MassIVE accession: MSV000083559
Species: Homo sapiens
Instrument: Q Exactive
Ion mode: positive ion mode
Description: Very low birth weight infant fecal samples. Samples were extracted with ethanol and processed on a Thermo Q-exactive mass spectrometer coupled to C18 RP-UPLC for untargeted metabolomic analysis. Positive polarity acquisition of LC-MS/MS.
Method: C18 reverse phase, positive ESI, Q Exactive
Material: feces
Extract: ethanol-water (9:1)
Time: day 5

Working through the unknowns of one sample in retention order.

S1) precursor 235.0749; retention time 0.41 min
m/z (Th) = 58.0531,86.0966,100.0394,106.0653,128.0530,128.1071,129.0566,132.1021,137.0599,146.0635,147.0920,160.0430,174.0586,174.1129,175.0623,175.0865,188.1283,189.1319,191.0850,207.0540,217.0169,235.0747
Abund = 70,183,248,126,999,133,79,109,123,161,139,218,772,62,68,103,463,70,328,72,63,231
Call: C8H15N2O4S+; most likely C8H14N2O4S as [M+H]+. No structure assigned. (p = 0.82).
Structure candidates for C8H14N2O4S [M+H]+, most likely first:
  CC1(C)SC(C(N)C(=O)O)NC1C(=O)O, p=15%
  not listed, p=85%
Fragment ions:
  235.0747: precursor
  191.0850: C7H15N2O2S+ loss of CO2
  174.0586: C7H12NO2S+ loss of CH3NO2
  160.0430: C6H10NO2S+ loss of C2H5NO2
  146.0635: C6H12NOS+ loss of C2H3NO3
  137.0599: C8H9O2+ loss of H6N2O2S
  132.1021: C6H14NO2+
  128.1071: C7H14NO+
  128.0530: C6H10NS+
  106.0653: C7H8N+
  100.0394: C4H6NO2+
  86.0966: C5H12N+

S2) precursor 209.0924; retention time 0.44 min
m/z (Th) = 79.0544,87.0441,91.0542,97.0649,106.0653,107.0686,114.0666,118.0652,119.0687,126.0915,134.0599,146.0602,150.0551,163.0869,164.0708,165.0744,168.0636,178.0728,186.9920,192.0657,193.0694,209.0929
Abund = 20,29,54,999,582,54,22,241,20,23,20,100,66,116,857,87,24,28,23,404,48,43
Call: [M+H]+ of C10H12N2O3; a weak lead is 2-[[(2S)-2-amino-2-phenylacetyl]amino]acetic acid, NC(C(=O)NCC(=O)O)c1ccccc1 or something close to it. Class: Carboxylic acids and derivatives. (p = 0.62).
Structure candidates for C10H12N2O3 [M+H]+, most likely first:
  2-[[(2S)-2-amino-2-phenylacetyl]amino]acetic acid, NC(C(=O)NCC(=O)O)c1ccccc1, p=62%
  not listed, p=38%
Fragment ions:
  209.0929: precursor
  192.0657: C10H10NO3+ loss of NH3
  164.0708: C9H10NO2+ loss of CH3NO
  163.0869: C9H11N2O+ loss of CH2O2
  150.0551: C8H8NO2+ loss of C2H5NO
  146.0602: C9H8NO+ loss of CH5NO2
  118.0652: C8H8N+ loss of C2H5NO3
  106.0653: C7H8N+
  97.0649: C6H9O+
  91.0542: C7H7+

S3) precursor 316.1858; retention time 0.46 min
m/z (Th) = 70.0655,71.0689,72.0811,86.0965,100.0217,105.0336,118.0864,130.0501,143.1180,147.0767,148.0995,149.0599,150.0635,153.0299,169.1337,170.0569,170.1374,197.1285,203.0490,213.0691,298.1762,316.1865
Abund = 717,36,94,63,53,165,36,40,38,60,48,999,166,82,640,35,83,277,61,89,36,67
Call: Ion formula probably C14H26N3O5+. (p = 0.55).
Structure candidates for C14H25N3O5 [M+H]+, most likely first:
  Val-Pro-Thr, CC(C)C(N)C(=O)N1CCCC1C(=O)NC(C(=O)O)C(C)O, p=20%
  Pro-Val-Thr, CC(C)C(NC(=O)C1CCCN1)C(=O)NC(C(=O)O)C(C)O, p=9%
  not listed, p=71%
Fragment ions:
  316.1865: precursor
  197.1285: C10H17N2O2+
  169.1337: C9H17N2O+
  153.0299: C6H5N2O3+
  149.0599: C9H9O2+
  147.0767: C5H11N2O3+
  130.0501: C5H8NO3+
  105.0336: C7H5O+
  86.0965: C5H12N+
  72.0811: C4H10N+
  70.0655: C4H8N+

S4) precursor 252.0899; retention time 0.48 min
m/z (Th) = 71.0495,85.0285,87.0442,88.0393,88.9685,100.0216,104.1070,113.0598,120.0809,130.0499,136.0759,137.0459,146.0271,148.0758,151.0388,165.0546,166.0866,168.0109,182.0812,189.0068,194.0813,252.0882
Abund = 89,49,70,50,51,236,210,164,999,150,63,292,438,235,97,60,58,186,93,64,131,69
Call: [M+H]+ of C9H17NO5S, probably N-Acetyl-S- (3,4-dihydroxybutyl)-cysteine, CC(=O)NC(CSCCC(O)CO)C(=O)O. (p = 0.70).
Structure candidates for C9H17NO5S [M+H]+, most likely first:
  N-Acetyl-S- (3,4-dihydroxybutyl)-cysteine, CC(=O)NC(CSCCC(O)CO)C(=O)O, p=70%
  not listed, p=30%
Fragment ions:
  252.0882: precursor
  182.0812: C9H12NO3+ loss of H6O2S
  168.0109: C7H6NO2S+ loss of C2H12O3
  166.0866: C9H12NO2+ loss of H6O3S
  165.0546: C9H9O3+ loss of H9NO2S
  151.0388: C8H7O3+
  148.0758: C9H10NO+
  146.0271: C5H8NO2S+
  136.0759: C8H10NO+
  130.0499: C5H8NO3+
  120.0809: C8H10N+
  113.0598: C6H9O2+
  104.1070: C5H14NO+
  100.0216: C4H6NS+
  88.9685: C2HO2S+
  88.0393: C3H6NO2+
  87.0442: C4H7O2+
  85.0285: C4H5O2+
  71.0495: C4H7O+

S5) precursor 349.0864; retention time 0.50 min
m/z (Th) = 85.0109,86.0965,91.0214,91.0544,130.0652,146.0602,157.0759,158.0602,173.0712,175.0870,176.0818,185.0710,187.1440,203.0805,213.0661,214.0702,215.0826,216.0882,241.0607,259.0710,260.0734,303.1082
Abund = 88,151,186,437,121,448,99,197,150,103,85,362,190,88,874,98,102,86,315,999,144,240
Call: Ion formula probably C16H17N2O5S+. Another ion of the same compound would help confirm this. (p = 0.56).
Fragment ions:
  259.0710: C13H11N2O4+ loss of C3H6OS
  241.0607: C13H9N2O3+
  215.0826: C12H11N2O2+
  213.0661: C12H9N2O2+
  185.0710: C11H9N2O+
  175.0870: C10H11N2O+
  173.0712: C10H9N2O+
  158.0602: C10H8NO+
  157.0759: C10H9N2+
  146.0602: C9H8NO+
  130.0652: C9H8N+
  91.0544: C7H7+
  91.0214: C3H7OS+
  85.0109: C4H5S+

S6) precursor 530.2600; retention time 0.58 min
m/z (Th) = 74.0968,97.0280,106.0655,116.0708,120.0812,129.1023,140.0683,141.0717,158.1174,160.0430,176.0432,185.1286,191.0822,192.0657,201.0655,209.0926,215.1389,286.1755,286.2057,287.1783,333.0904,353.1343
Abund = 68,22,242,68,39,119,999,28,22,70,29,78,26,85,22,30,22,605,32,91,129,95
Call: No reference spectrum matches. No confident formula. Small ions: 129.1023 C6H13N2O+, 116.0708 C5H10NO2+, 106.0655 C7H8N+, 74.0968 C4H12N+.

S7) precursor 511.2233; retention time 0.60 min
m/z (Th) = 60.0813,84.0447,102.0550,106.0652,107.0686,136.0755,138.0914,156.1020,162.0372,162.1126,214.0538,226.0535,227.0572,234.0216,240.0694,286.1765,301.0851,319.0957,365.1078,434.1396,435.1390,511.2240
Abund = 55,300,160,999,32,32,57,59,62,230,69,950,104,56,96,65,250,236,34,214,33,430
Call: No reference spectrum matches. No confident formula. Small ions: 162.1126 C7H16NO3+, 156.1020 C8H14NO2+, 138.0914 C8H12NO+, 106.0652 C7H8N+, 102.0550 C4H8NO2+, 84.0447 C4H6NO+, 60.0813 C3H10N+.

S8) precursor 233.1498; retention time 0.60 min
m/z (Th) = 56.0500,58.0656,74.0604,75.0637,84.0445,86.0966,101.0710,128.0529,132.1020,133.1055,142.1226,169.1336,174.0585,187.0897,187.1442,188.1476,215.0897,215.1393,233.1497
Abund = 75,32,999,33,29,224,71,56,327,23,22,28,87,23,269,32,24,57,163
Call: C10H21N2O4+; most likely C10H20N2O4 as [M+H]+. No structure assigned. (p = 0.97).
Structure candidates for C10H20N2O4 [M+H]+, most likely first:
  Threonylleucine, CC(C)CC(NC(=O)C(N)C(C)O)C(=O)O, p=30%
  Thr-Ile, CCC(C)C(NC(=O)C(N)C(C)O)C(=O)O, p=10%
  not listed, p=60%
Fragment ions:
  233.1497: precursor
  215.1393: C10H19N2O3+ loss of H2O
  187.1442: C9H19N2O2+ loss of CH2O2
  132.1020: C6H14NO2+
  101.0710: C4H9N2O+
  86.0966: C5H12N+
  74.0604: C3H8NO+
  56.0500: C3H6N+

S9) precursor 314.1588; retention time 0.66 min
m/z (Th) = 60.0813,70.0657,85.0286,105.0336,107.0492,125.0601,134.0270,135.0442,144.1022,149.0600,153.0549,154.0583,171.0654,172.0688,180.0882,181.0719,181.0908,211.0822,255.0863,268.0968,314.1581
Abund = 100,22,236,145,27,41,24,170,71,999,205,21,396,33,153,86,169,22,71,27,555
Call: Ion formula probably C15H24NO6+. (p = 0.55).
Fragment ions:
  314.1581: precursor
  255.0863: C12H15O6+ loss of C3H9N
  171.0654: C8H11O4+
  153.0549: C8H9O3+
  149.0600: C9H9O2+
  144.1022: C7H14NO2+
  135.0442: C8H7O2+
  125.0601: C7H9O2+
  105.0336: C7H5O+
  85.0286: C4H5O2+
  60.0813: C3H10N+

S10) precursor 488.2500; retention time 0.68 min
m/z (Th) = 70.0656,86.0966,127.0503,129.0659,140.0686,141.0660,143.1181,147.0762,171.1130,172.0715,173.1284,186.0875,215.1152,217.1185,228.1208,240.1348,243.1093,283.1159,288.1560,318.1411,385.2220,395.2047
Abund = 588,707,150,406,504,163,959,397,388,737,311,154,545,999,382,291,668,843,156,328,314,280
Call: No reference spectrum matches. Formula candidates: C24H34N5O6+ 0.24. Small ions: 172.0715 C6H10N3O3+, 171.1130 C8H15N2O2+, 147.0762 C5H11N2O3+, 143.1181 C7H15N2O+, 141.0660 C6H9N2O2+, 129.0659 C5H9N2O2+, 127.0503 C5H7N2O2+, 86.0966 C5H12N+, 70.0656 C4H8N+.

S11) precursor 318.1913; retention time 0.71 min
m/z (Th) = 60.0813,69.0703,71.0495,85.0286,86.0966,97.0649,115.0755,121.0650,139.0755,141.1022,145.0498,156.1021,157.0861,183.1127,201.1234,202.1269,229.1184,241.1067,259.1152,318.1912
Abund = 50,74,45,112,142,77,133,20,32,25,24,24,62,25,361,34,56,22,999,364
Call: Composition C15H28NO6+; not identified further.

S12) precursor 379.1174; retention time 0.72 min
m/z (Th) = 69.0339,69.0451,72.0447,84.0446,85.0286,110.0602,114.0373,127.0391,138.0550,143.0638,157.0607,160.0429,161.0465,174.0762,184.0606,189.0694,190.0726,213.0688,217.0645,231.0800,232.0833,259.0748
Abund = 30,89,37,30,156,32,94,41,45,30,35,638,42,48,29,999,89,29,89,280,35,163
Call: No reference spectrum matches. Formula candidates: C14H23N2O8S+ 0.20. Small ions: 85.0286 C4H5O2+, 69.0451 C3H5N2+.

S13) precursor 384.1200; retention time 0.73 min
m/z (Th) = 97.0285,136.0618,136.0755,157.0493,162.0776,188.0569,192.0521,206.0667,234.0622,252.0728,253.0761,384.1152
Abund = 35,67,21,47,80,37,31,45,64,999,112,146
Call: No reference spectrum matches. No confident formula. Small ions: 162.0776 C7H8N5+, 136.0618 C5H6N5+.

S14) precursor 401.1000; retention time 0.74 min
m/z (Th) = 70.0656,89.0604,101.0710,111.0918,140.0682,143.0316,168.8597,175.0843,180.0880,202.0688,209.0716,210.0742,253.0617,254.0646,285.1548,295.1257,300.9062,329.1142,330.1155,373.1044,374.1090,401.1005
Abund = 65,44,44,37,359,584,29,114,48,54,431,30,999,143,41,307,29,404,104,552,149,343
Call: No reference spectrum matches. No confident formula. Mass differences fit CO to 373.1044. Small ions: 70.0656 C4H8N+.

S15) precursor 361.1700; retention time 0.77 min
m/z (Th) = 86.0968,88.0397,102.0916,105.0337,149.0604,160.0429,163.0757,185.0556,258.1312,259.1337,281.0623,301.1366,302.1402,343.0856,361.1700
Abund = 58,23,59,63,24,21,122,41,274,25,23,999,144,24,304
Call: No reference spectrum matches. No confident formula. Small ions: 102.0916 C5H12NO+, 86.0968 C5H12N+.
